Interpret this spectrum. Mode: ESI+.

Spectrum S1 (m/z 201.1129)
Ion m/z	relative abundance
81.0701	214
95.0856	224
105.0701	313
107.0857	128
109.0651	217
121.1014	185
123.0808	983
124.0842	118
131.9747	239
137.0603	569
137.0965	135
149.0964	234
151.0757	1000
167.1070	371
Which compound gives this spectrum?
Tentative composition C10H17O4+. It comes off at 2.6 min.
Annotated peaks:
81.0701 C6H9+
95.0856 C7H11+
105.0701 C8H9+ loss of C2H8O4
107.0857 C8H11+ loss of C2H6O4
109.0651 C7H9O+ loss of C3H8O3
121.1014 C9H13+ loss of CH4O4
123.0808 C8H11O+ loss of C2H6O3
137.0603 C8H9O2+ loss of C2H8O2
137.0965 C9H13O+ loss of CH2O2 + H2O
151.0757 C9H11O2+ loss of CH6O2

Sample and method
Organism: Mus musculus
Mass spectrometer: Q Exactive
Material: blood plasma
Time: 10 weeks
Title: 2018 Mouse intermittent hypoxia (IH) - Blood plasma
